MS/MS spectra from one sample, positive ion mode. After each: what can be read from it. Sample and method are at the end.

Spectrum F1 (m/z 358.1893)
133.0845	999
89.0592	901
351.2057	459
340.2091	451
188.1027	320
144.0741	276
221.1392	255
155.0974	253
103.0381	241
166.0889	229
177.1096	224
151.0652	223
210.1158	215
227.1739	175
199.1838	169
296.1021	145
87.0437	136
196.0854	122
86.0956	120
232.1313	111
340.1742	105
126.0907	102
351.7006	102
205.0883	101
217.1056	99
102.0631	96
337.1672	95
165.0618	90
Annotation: By mass alone: 126.0907 C7H12NO+, 103.0381 C4H7O3+, 89.0592 C4H9O2+, 87.0437 C4H7O2+, 86.0956 C5H12N+. No formula scored well. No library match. RT 188 s.

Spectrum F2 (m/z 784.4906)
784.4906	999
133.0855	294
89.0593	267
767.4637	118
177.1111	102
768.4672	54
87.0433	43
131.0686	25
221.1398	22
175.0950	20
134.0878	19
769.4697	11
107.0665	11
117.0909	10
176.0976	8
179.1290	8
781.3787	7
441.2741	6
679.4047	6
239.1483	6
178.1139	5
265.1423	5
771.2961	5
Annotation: Precursor loses NH3 to 767.4637. [M+NH4]+ of C34H70O18, probably HO-PEG17-OH, OCCOCCOCCOCCOCCOCCOCCOCCOCCOCCOCCOCCOCCOCCOCCOCCOCCO. Class: Organooxygen compounds. Confidence 0.81. RT 192 s.
Chance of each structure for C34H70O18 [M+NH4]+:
81% HO-PEG17-OH, OCCOCCOCCOCCOCCOCCOCCOCCOCCOCCOCCOCCOCCOCCOCCOCCOCCO
19% none of these

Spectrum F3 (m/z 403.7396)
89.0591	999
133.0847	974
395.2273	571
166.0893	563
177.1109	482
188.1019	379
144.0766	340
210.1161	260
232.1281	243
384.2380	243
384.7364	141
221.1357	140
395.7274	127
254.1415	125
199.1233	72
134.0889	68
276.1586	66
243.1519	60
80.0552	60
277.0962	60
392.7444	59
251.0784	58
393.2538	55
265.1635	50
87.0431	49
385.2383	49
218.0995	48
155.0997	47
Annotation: By mass alone: 144.0766 C5H10N3O2+, 89.0591 C4H9O2+. No formula scored well. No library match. RT 192 s.

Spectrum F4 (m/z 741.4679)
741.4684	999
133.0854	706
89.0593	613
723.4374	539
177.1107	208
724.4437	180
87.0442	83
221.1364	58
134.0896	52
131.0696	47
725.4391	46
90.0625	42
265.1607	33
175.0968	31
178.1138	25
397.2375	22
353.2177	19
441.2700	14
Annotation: By mass alone: 133.0854 C6H13O3+, 131.0696 C6H11O3+, 89.0593 C4H9O2+, 87.0442 C4H7O2+. No formula scored well. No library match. RT 189 s.

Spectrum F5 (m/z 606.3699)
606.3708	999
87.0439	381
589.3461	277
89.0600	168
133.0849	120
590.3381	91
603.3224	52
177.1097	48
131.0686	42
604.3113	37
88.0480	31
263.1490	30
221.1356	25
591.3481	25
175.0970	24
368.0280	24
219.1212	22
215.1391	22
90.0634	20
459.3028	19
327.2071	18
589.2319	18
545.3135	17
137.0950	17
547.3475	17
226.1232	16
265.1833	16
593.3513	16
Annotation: Ion formula probably C26H56NO14+. This scan alone may not settle the call. Confidence 0.90. RT 194 s.

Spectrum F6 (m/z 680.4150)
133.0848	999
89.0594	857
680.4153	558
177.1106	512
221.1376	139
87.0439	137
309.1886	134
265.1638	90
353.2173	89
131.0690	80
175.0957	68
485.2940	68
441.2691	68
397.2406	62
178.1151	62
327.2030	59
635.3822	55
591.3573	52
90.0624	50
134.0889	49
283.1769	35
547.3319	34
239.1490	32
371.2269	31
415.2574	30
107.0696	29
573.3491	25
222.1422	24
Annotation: By mass alone: 89.0594 C4H9O2+, 87.0439 C4H7O2+. No formula scored well. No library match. RT 187 s.

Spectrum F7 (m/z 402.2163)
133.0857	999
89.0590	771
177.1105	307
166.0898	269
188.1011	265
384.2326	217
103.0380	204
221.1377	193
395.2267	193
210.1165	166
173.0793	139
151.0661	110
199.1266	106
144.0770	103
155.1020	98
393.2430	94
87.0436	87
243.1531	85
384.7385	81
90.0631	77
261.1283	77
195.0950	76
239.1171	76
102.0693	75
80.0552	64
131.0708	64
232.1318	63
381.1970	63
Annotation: Likely magnesium adduct ion: MgC12H34N4O9+. Confidence 0.68. RT 195 s.

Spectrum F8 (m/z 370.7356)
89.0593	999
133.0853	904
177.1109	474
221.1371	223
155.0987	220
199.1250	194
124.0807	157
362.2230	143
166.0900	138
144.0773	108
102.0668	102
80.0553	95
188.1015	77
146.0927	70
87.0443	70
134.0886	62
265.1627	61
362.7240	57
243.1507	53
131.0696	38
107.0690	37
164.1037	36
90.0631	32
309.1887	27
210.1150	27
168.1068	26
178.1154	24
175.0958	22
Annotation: By mass alone: 133.0853 C6H13O3+, 89.0593 C4H9O2+. No formula scored well. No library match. RT 189 s.

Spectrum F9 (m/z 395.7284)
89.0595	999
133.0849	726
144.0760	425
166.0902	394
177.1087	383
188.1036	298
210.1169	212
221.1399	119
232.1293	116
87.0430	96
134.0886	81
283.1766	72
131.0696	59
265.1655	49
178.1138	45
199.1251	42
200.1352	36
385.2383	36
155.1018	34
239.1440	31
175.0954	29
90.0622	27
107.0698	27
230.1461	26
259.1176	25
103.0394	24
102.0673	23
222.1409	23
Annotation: By mass alone: 144.0760 C5H10N3O2+, 133.0849 C6H13O3+, 131.0696 C6H11O3+, 89.0595 C4H9O2+. No formula scored well. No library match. RT 194 s.

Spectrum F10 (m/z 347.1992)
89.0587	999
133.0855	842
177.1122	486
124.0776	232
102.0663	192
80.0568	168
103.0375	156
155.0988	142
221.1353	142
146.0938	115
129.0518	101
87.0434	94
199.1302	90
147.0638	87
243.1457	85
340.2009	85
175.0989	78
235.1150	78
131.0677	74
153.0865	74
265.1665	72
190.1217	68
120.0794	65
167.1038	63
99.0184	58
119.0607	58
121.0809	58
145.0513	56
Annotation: Likely magnesium adduct ion: MgC18H31N2OS+. Confidence 0.64. RT 188 s.

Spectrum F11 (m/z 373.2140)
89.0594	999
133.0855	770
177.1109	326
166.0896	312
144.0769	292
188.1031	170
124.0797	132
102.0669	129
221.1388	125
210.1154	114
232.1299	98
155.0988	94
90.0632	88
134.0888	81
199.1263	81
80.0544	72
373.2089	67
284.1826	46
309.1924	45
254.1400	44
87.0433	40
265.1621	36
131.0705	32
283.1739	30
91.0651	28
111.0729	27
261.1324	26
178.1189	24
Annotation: Likely magnesium adduct ion: MgC11H33N4O8+. Confidence 0.58. RT 191 s.

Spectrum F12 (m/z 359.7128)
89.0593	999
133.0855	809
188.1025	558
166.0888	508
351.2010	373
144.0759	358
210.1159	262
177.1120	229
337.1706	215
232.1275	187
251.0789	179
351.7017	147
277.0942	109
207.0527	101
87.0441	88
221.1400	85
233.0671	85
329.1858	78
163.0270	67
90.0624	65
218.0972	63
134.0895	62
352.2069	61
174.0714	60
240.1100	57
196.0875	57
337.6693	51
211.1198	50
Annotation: By mass alone: 144.0759 C5H10N3O2+, 133.0855 C6H13O3+, 89.0593 C4H9O2+, 87.0441 C4H7O2+. No formula scored well. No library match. RT 187 s.

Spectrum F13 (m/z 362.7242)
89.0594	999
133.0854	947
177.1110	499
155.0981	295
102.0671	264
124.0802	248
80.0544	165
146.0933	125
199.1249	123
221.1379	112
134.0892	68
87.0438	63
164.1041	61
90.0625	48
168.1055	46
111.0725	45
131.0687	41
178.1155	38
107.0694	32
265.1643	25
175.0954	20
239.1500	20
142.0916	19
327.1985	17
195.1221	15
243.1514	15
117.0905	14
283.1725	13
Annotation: By mass alone: 133.0854 C6H13O3+, 89.0594 C4H9O2+, 87.0438 C4H7O2+. No formula scored well. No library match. RT 189 s.

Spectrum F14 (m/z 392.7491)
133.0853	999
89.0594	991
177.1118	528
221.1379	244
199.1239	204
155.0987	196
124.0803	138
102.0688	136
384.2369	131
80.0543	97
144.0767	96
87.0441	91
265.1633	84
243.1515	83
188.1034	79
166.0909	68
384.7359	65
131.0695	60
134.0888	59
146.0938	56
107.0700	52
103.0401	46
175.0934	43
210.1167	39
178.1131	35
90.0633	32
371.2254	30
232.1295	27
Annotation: By mass alone: 144.0767 C5H10N3O2+, 133.0853 C6H13O3+, 131.0695 C6H11O3+, 89.0594 C4H9O2+, 87.0441 C4H7O2+. No formula scored well. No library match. RT 194 s.

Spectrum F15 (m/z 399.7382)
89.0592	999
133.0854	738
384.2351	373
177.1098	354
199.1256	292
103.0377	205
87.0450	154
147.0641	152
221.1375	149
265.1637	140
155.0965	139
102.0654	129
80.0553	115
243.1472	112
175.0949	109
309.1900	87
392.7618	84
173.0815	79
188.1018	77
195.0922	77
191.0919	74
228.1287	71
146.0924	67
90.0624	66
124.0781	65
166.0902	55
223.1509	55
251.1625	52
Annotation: By mass alone: 173.0815 C9H9N4+, 133.0854 C6H13O3+, 102.0654 C3H8N3O+, 89.0592 C4H9O2+. No formula scored well. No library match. RT 195 s.

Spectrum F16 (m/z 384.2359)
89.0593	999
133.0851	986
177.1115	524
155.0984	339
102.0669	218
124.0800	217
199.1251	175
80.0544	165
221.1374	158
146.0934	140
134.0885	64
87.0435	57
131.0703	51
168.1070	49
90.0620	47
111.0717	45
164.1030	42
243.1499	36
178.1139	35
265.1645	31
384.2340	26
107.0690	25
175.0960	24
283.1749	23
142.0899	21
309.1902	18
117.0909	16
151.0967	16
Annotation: Ion formula probably C20H34NO6+. This scan alone may not settle the call. Confidence 0.82. RT 193 s.

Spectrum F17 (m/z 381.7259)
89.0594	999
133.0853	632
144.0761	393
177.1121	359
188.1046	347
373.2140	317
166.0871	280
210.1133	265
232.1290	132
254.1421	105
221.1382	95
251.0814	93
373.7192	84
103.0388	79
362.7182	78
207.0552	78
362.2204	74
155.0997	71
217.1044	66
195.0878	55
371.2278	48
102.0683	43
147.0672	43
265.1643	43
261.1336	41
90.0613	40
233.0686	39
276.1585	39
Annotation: By mass alone: 144.0761 C5H10N3O2+, 133.0853 C6H13O3+, 103.0388 C4H7O3+, 89.0594 C4H9O2+. No formula scored well. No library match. RT 191 s.

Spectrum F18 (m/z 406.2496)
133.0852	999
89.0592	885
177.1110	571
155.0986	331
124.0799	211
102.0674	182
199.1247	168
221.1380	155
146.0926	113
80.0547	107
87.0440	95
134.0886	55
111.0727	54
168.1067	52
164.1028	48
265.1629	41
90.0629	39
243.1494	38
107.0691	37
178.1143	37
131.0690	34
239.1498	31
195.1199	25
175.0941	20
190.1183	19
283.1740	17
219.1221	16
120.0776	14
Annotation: By mass alone: 133.0852 C6H13O3+, 89.0592 C4H9O2+, 87.0440 C4H7O2+. No formula scored well. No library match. RT 195 s.

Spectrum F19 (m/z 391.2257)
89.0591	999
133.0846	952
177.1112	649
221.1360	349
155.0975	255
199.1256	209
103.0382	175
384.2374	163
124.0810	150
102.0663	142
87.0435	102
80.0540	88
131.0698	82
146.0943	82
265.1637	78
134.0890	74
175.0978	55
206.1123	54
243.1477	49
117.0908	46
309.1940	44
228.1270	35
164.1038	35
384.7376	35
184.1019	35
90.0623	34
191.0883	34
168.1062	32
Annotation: Likely magnesium adduct ion: MgC14H36N2O7Na+. Confidence 0.58. RT 194 s.

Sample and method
Sample origin: Homo sapiens
MS platform: maXis
Study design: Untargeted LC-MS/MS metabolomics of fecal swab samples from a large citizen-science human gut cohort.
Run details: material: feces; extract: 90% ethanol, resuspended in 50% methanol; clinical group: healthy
Study: AmericanGut3K dataset
